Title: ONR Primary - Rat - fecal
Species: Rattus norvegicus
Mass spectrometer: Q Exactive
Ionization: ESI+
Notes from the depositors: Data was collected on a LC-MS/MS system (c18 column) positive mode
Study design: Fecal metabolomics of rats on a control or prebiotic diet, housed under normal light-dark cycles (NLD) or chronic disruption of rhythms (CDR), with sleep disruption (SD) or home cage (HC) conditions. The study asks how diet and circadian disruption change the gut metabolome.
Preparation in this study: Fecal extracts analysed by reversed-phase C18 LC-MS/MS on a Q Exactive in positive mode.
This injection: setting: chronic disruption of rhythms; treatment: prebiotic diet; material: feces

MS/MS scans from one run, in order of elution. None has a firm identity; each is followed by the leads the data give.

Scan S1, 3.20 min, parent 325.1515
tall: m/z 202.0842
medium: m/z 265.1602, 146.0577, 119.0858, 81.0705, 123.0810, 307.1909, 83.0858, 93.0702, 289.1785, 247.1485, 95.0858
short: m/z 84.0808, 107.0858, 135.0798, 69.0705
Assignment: Best ion formula, uncertain: C17H22N2NaO3+. Estimated probability 0.74.
Peak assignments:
m/z 69.0705 C5H9+
m/z 81.0705 C6H9+
m/z 83.0858 C6H11+
m/z 84.0808 C5H10N+
m/z 93.0702 C7H9+
m/z 95.0858 C7H11+
m/z 107.0858 C8H11+
m/z 119.0858 C9H11+
m/z 123.0810 C8H11O+
m/z 135.0798 C9H11O+
m/z 146.0577 C7H9NNaO+
m/z 202.0842 C10H13NNaO2+

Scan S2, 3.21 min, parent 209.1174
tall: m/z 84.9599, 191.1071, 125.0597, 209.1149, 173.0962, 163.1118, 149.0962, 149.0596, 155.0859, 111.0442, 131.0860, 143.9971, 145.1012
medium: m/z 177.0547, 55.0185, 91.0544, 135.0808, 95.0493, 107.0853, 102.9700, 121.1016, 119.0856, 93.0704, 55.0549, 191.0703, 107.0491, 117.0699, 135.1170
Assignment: The ion is C12H17O3+. Estimated probability 0.99.
Peak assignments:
m/z 55.0185 C3H3O+
m/z 55.0549 C4H7+
m/z 91.0544 C7H7+
m/z 93.0704 C7H9+
m/z 95.0493 C6H7O+
m/z 107.0491 C7H7O+
m/z 107.0853 C8H11+
m/z 111.0442 C6H7O2+ (loss of C6H10O)
m/z 117.0699 C9H9+ (loss of C3H8O3)
m/z 119.0856 C9H11+ (loss of C3H6O3)
m/z 121.1016 C9H13+ (loss of C3H4O3)
m/z 125.0597 C7H9O2+ (loss of C5H8O)
m/z 131.0860 C10H11+ (loss of C2H6O3)
m/z 135.0808 C9H11O+ (loss of C3H6O2)
m/z 135.1170 C10H15+ (loss of C2H2O3)
m/z 145.1012 C11H13+ (loss of CH2O2 + H2O)
m/z 149.0596 C9H9O2+ (loss of C3H8O)
m/z 149.0962 C10H13O+ (loss of C2H4O2)
m/z 155.0859 C12H11+ (loss of 3 H2O)
m/z 163.1118 C11H15O+ (loss of CH2O2)
m/z 173.0962 C12H13O+ (loss of 2 H2O)
m/z 191.1071 C12H15O2+ (loss of H2O)

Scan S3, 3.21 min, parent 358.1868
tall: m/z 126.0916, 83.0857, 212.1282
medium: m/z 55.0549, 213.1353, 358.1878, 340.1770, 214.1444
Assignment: Neutral losses: C6H10O4 to 212.1282. Ranked ion formulas (unconfirmed): C17H28NO7+ 0.58. Assuming C17H28NO7+: main product ions: 340.1770 C17H26NO6+, 214.1444 C11H20NO3+, 212.1282 C11H18NO3+, 126.0916 C7H12NO+, 83.0857 C6H11+, 55.0549 C4H7+.

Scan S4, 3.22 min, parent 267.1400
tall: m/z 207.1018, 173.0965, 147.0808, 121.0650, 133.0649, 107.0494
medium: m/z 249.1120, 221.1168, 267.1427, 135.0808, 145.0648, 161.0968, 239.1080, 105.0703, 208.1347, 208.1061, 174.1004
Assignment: By mass alone: 135.0808 C9H11O+, 121.0650 C8H9O+, 107.0494 C7H7O+, 105.0703 C8H9+.

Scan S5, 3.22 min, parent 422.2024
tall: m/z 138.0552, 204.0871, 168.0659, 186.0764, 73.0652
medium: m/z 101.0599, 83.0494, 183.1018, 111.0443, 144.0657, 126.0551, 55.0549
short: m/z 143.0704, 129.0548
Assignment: By mass alone: 168.0659 C8H10NO3+, 144.0657 C6H10NO3+, 138.0552 C7H8NO2+, 126.0551 C6H8NO2+, 111.0443 C6H7O2+, 101.0599 C5H9O2+, 83.0494 C5H7O+, 73.0652 C4H9O+, 55.0549 C4H7+.

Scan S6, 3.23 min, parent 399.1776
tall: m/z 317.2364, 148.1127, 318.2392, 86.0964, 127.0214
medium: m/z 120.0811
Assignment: By mass alone: 148.1127 C10H14N+, 120.0811 C8H10N+, 86.0964 C5H12N+.

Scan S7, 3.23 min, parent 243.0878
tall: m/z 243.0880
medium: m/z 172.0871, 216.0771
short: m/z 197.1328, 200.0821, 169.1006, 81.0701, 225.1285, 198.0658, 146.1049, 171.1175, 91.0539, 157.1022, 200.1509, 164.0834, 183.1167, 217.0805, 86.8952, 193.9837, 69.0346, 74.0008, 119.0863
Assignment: [M+H]+ of C12H10N4O2; best candidate, uncertain: lumichrome, Cc1cc2nc3[nH]c(=O)[nH]c(=O)c3nc2cc1C. This scan alone may not settle the call. Estimated probability 0.53.
Peak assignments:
m/z 91.0539 C7H7+
m/z 119.0863 C9H11+
m/z 172.0871 C10H10N3+ (loss of C2HNO2)
m/z 198.0658 C11H8N3O+ (loss of CH3NO)
m/z 200.0821 C11H10N3O+ (loss of HNCO)
m/z 216.0771 C11H10N3O2+ (loss of HCN)
m/z 243.0880 C12H11N4O2+ precursor
Ranked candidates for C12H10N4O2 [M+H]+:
53% lumichrome, Cc1cc2nc3[nH]c(=O)[nH]c(=O)c3nc2cc1C
6% Cc1cc(C)c2nc3c(=O)[nH][nH]c(=O)c3nc2c1
5% 6,9-dimethyl-1H-benzo[g]pteridine-2,4-dione, Cc1ccc(C)c2nc3c(=O)[nH]c(=O)[nH]c3nc12
3% 6,7-dimethyl-1H-benzo[g]pteridine-2,4-dione, Cc1ccc2nc3[nH]c(=O)[nH]c(=O)c3nc2c1C
33% other

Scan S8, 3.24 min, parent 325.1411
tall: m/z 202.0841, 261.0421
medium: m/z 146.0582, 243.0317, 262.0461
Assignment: Best ion formula, uncertain: C18H22NaO4+. This ion alone may not settle the call. Much of the strong signal is not assigned to this ion.

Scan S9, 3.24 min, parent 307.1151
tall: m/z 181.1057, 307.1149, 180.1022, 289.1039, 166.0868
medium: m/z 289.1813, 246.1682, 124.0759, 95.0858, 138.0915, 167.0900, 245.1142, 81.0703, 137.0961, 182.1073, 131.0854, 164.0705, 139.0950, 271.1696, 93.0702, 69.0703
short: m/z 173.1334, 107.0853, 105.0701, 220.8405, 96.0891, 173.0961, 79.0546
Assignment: Ion C14H20NaO6+, likely [M+Na]+ of C14H20O6; structure open.

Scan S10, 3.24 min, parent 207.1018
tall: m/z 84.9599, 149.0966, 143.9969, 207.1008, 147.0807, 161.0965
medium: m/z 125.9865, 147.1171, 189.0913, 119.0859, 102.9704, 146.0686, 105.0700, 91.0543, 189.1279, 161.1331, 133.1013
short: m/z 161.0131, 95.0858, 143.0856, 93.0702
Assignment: Likely calcium adduct ion: CaC6H19N2O3+. Estimated probability 0.75.

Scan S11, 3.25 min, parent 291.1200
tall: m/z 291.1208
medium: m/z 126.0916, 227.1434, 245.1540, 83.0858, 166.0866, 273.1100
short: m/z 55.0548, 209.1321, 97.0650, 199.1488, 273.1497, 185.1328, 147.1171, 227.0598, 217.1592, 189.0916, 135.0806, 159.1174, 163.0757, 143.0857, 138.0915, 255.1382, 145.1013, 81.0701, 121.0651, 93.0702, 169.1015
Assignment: Best ion formula, uncertain: C11H19N2O7+. This spectrum alone may not be enough to confirm it.

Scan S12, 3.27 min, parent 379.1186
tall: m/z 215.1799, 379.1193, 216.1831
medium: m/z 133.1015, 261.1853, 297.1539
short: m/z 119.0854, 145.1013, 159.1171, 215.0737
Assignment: Ion C17H24NaO6S+, likely [M+Na]+ of C17H24O6S; structure open. This ion alone may not settle the call. Estimated probability 0.87.
Peak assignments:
m/z 119.0854 C9H11+
m/z 133.1015 C10H13+
m/z 145.1013 C11H13+
m/z 159.1171 C12H15+
m/z 215.0737 C10H15O3S+
m/z 215.1799 C16H23+
m/z 379.1193 C17H24NaO6S+ precursor

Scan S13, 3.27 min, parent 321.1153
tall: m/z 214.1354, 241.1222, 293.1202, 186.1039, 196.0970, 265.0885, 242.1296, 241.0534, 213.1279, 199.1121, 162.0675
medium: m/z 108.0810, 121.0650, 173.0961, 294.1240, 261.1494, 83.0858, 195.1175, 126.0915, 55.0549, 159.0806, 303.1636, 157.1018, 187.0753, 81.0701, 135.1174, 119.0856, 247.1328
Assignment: Neutral losses: CO to 293.1202. Ranked ion formulas (unconfirmed): C17H21O4S+ 0.59. Assuming C17H21O4S+: main product ions: 293.1202 C16H21O3S+, 265.0885 C14H17O3S+, 261.1494 C16H21O3+, 247.1328 C15H19O3+, 241.1222 C16H17O2+, 241.0534 C11H13O4S+, 213.1279 C15H17O+, 199.1121 C14H15O+, 195.1175 C15H15+, 187.0753 C12H11O2+, 173.0961 C12H13O+, 159.0806 C11H11O+, 157.1018 C12H13+, 135.1174 C10H15+, 121.0650 C8H9O+, 119.0856 C9H11+, 83.0858 C6H11+, 81.0701 C6H9+, 55.0549 C4H7+.

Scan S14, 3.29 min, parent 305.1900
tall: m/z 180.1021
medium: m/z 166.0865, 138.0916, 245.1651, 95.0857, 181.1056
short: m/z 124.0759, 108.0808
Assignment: By mass alone: 95.0857 C7H11+.

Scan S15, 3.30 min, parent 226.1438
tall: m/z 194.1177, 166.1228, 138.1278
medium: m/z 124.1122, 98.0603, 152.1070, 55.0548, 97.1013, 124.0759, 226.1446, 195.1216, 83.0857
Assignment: Ion C12H20NO3+, likely [M+H]+ of C12H19NO3; structure open. Estimated probability 0.87.
Peak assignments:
m/z 55.0548 C4H7+
m/z 83.0857 C6H11+
m/z 97.1013 C7H13+
m/z 98.0603 C5H8NO+
m/z 124.0759 C7H10NO+
m/z 124.1122 C8H14N+
m/z 138.1278 C9H16N+ (loss of C3H4O3)
m/z 152.1070 C9H14NO+ (loss of C3H6O2)
m/z 166.1228 C10H16NO+ (loss of C2H4O2)
m/z 194.1177 C11H16NO2+ (loss of CH4O)
m/z 226.1446 C12H20NO3+ precursor
